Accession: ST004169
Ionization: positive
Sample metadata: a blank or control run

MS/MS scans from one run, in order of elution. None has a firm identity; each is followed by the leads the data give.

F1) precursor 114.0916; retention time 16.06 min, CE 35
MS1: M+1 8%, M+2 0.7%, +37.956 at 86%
**S (>30%)** 114.092 [C6H12NO+ (precursor)]
**W (<10%)** 69.070 [C5H9+ loss of CH3NO], 70.066 [C4H8N+ loss of C2H4O], 72.082 [C4H10N+ loss of C2H2O], 79.055 [C6H7+ loss of H2O + NH3], 96.081 [C6H10N+ loss of H2O], 97.066 [C6H9O+ loss of NH3]
Annotation: [M+H]+ of C6H11NO, probably Caprolactam, OC1=NCCCCC1.
Candidates for C6H11NO [M+H]+, with the chance of each: Caprolactam, OC1=NCCCCC1 71%; none of these 29%

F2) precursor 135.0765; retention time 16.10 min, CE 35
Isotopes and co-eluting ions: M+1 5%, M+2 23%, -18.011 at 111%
**S (>30%)** 87.056 [C3H7N2O+ loss of CH4O2], 117.066 [C4H9N2O2+ loss of H2O], 135.076 [C4H11N2O3+ (precursor)]
**M (10-30%)** 73.065, 95.061, 99.056 [C4H7N2O+ loss of 2 H2O]
**W (<10%)** 61.021, 73.029 [C3H5O2+ loss of CH6N2O], 78.077, 89.060
Annotation: C4H11N2O3+; most likely C4H10N2O3 as [M+H]+. No structure assigned.

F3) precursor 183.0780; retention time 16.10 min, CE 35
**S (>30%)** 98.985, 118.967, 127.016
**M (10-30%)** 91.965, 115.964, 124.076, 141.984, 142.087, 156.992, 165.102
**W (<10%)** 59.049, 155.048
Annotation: Tentatively Triethyl phosphate, CCOP(=O)(OCC)OCC or a related isomer (C6H15O4P, [M+H]+). The spectrum may be mixed.

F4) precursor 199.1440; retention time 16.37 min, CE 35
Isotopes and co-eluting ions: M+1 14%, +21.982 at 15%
**S (>30%)** 67.055 [C5H7+], 74.097 [C4H12N+], 109.102 [C8H13+ loss of C2H6N2O2], 155.106 [C9H15O2+ loss of CH4N2], 158.154, 172.133 [C9H18NO2+ loss of HCN], 173.117
**M (10-30%)** 69.071 [C5H9+], 100.076 [C5H10NO+ loss of C5H9NO], 182.154
**W (<10%)** 71.050 [C4H7O+], 81.071 [C6H9+], 83.086 [C6H11+], 111.117 [C8H15+ loss of C2H4N2O2], 119.086 [C9H11+ loss of CH8N2O2]
Annotation: The ion is C10H19N2O2+.

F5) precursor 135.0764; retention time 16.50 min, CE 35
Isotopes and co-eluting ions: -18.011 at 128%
**S (>30%)** 73.066, 87.056 [C3H7N2O+ loss of CH4O2], 117.066 [C4H9N2O2+ loss of H2O], 135.076 [C4H11N2O3+ (precursor)]
**M (10-30%)** 95.061, 99.056 [C4H7N2O+ loss of 2 H2O]
**W (<10%)** 73.029 [C3H5O2+ loss of CH6N2O], 107.086
Annotation: C4H11N2O3+; most likely C4H10N2O3 as [M+H]+. No structure assigned.

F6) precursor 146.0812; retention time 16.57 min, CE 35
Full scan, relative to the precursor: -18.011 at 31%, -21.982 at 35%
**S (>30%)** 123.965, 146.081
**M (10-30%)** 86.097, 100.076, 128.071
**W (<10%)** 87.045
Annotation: Ion formula probably C6H12NO3+. This spectrum alone may not be enough to confirm it.

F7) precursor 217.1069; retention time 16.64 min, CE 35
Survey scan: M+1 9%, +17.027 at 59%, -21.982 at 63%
**S (>30%)** 111.044 [C6H7O2+], 129.055 [C6H9O3+ loss of C4H8O2], 155.070 [C8H11O3+ loss of C2H6O2], 173.081 [C8H13O4+ loss of C2H4O], 217.107 [C10H17O5+ (precursor)]
**M (10-30%)** 83.050 [C5H7O+], 89.060 [C4H9O2+], 101.060 [C5H9O2+]
**W (<10%)** 199.097 [C10H15O4+ loss of H2O]
Annotation: Tentatively Lactone G (AA-DEG), O=C1CCCCC(=O)OCCOCCO1 (C10H16O5, [M+H]+). A better scan would help confirm this.
Candidates for C10H16O5 [M+H]+, with the chance of each: Lactone G (AA-DEG), O=C1CCCCC(=O)OCCOCCO1 58%; none of these 42%

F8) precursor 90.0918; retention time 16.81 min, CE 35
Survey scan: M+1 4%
**S (>30%)** 72.081 [C4H10N+ loss of H2O], 90.092 [C4H12NO+ (precursor)]
**W (<10%)** 70.066
Annotation: Tentatively Dimethylethanolamine, CN(C)CCO or a related isomer (C4H11NO, [M+H]+). Likely class: Organonitrogen compounds.
Candidates for C4H11NO [M+H]+, with the chance of each: Dimethylethanolamine, CN(C)CCO 45%; none of these 55%

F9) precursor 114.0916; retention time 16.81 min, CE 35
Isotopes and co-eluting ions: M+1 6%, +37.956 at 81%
**S (>30%)** 114.092 [C6H12NO+ (precursor)]
**W (<10%)** 69.070 [C5H9+ loss of CH3NO], 70.066 [C4H8N+ loss of C2H4O], 71.086 [C5H11+ loss of HNCO], 72.081 [C4H10N+ loss of C2H2O], 74.097, 79.055 [C6H7+ loss of H2O + NH3], 96.081 [C6H10N+ loss of H2O], 97.065 [C6H9O+ loss of NH3]
Annotation: [M+H]+ of C6H11NO, probably Caprolactam, OC1=NCCCCC1.
Candidates for C6H11NO [M+H]+, with the chance of each: Caprolactam, OC1=NCCCCC1 70%; none of these 30%

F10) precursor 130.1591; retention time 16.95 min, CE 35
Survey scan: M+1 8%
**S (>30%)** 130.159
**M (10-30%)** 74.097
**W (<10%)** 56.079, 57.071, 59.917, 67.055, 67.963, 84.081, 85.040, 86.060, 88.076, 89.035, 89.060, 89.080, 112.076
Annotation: The ion is C8H20N+.

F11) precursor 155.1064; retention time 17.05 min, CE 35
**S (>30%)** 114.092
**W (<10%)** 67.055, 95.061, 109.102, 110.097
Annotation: The ion is C9H15O2+. This ion alone may not settle the call. Much of the strong signal is not assigned to this ion. The spectrum may be mixed.

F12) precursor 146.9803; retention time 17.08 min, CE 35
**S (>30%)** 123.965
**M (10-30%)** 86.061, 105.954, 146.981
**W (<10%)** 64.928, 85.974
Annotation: Likely inorganic or metal-containing ion.

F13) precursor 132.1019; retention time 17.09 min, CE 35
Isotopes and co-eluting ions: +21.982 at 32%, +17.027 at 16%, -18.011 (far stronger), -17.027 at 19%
**S (>30%)** 72.081 [C4H10N+ loss of C2H4O2], 74.061 [C3H8NO+ loss of C3H6O], 86.097 [C5H12N+ loss of CH2O2], 87.045 [C4H7O2+ loss of C2H7N], 91.055, 114.092 [C6H12NO+ loss of H2O], 132.102 [C6H14NO2+ (precursor)]
**M (10-30%)** 50.991, 51.969, 75.941, 89.092, 114.065
Annotation: The ion is C6H14NO2+.

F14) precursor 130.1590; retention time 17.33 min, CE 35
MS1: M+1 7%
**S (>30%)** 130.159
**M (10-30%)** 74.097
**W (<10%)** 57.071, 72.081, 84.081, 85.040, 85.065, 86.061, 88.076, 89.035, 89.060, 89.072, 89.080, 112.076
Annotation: The ion is C8H20N+.

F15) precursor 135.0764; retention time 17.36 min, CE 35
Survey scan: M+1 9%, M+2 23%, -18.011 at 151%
**S (>30%)** 87.056 [C3H7N2O+ loss of CH4O2], 117.066 [C4H9N2O2+ loss of H2O], 135.076 [C4H11N2O3+ (precursor)]
**M (10-30%)** 73.066, 89.061, 95.061, 99.056 [C4H7N2O+ loss of 2 H2O]
**W (<10%)** 51.896, 73.029 [C3H5O2+ loss of CH6N2O], 130.848
Annotation: C4H11N2O3+; most likely C4H10N2O3 as [M+H]+. No structure assigned.

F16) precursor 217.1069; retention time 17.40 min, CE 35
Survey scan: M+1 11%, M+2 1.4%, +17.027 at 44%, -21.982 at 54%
**S (>30%)** 111.044 [C6H7O2+], 129.055 [C6H9O3+ loss of C4H8O2], 155.070 [C8H11O3+ loss of C2H6O2], 173.081 [C8H13O4+ loss of C2H4O], 217.107 [C10H17O5+ (precursor)]
**M (10-30%)** 83.050 [C5H7O+], 89.060 [C4H9O2+], 101.060 [C5H9O2+]
**W (<10%)** 85.066 [C5H9O+], 199.097 [C10H15O4+ loss of H2O]
Annotation: Tentatively Lactone G (AA-DEG), O=C1CCCCC(=O)OCCOCCO1 (C10H16O5, [M+H]+).
Candidates for C10H16O5 [M+H]+, with the chance of each: Lactone G (AA-DEG), O=C1CCCCC(=O)OCCOCCO1 62%; none of these 38%

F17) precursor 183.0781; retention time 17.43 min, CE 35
**S (>30%)** 98.985 [H4O4P+ loss of C6H12], 127.016 [C2H8O4P+ loss of C4H8]
**M (10-30%)** 91.965, 115.965, 118.968, 123.081, 141.983
**W (<10%)** 51.006, 92.119, 105.034, 142.047
Annotation: Tentatively Triethyl phosphate, CCOP(=O)(OCC)OCC or a related isomer (C6H15O4P, [M+H]+). The spectrum may be mixed.
Candidates for C6H15O4P [M+H]+, with the chance of each: Triethyl phosphate, CCOP(=O)(OCC)OCC 37%; none of these 63%

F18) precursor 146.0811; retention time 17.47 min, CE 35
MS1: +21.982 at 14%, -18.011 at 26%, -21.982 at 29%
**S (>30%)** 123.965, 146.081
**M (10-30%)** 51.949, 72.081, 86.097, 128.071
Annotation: Ion formula probably C6H12NO3+. A better scan would help confirm this.

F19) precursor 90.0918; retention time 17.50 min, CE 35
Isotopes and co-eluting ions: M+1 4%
**S (>30%)** 72.081 [C4H10N+ loss of H2O], 90.092 [C4H12NO+ (precursor)]
**W (<10%)** 70.066
Annotation: Tentatively Dimethylethanolamine, CN(C)CCO or a related isomer (C4H11NO, [M+H]+).
Candidates for C4H11NO [M+H]+, with the chance of each: Dimethylethanolamine, CN(C)CCO 45%; none of these 55%

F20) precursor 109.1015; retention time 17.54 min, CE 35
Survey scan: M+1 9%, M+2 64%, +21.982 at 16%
**S (>30%)** 67.055 [C5H7+ loss of C3H6], 109.102 [C8H13+ (precursor)]
**M (10-30%)** 81.071 [C6H9+ loss of C2H4]
**W (<10%)** 61.943, 102.880
Annotation: The ion is C8H13+. A better scan would help confirm this.

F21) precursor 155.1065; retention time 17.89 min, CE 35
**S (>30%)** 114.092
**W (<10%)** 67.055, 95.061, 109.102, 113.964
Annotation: The ion is C9H15O2+. This ion alone may not settle the call. Much of the strong signal is not assigned to this ion. The spectrum may be mixed.

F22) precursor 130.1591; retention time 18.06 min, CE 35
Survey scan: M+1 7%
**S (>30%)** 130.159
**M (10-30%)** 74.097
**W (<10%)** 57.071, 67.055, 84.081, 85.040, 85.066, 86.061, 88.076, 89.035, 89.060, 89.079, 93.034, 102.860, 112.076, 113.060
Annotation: The ion is C8H20N+.

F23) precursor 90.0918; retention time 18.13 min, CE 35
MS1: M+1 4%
**S (>30%)** 72.081 [C4H10N+ loss of H2O], 90.092 [C4H12NO+ (precursor)]
**W (<10%)** 70.066
Annotation: Tentatively Dimethylethanolamine, CN(C)CCO or a related isomer (C4H11NO, [M+H]+).
Candidates for C4H11NO [M+H]+, with the chance of each: Dimethylethanolamine, CN(C)CCO 45%; none of these 55%

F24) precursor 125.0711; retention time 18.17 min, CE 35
**S (>30%)** 125.071 [C6H9N2O+ (precursor)]
**M (10-30%)** 107.061 [C6H7N2+ loss of H2O]
**W (<10%)** 70.903, 84.045 [C4H6NO+ loss of C2H3N], 84.081, 99.942, 111.086, 122.111
Annotation: Ion formula probably C6H9N2O+. A better scan would help confirm this. The spectrum may be mixed.
Candidates for C6H8N2O [M+H]+, with the chance of each: 2,4-dihydro-1H-pyrrolo[1,2-b]pyrazol-4-ol, OC1C=CN2NCC=C12 5%; 3-hydroxyhexanedinitrile, N#CCCC(O)CC#N 3%; N-(2-formylprop-2-enylidene)ethanimidamide, C=C(C=O)C=NC(C)=N 3%; none of these 89%

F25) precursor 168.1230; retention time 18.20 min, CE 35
**S (>30%)** 89.060 [C4H9O2+ loss of C2H9NO2], 151.097 [C6H15O4+ loss of NH3]
**M (10-30%)** 91.965, 127.036, 127.062, 128.954
**W (<10%)** 70.953, 133.087 [C6H13O3+ loss of H2O + NH3]
Annotation: Tentatively Triethylene glycol, OCCOCCOCCO or a related isomer (C6H14O4, [M+NH4]+). The spectrum may be mixed.
Candidates for C6H14O4 [M+NH4]+, with the chance of each: Triethylene glycol, OCCOCCOCCO 47%; none of these 53%
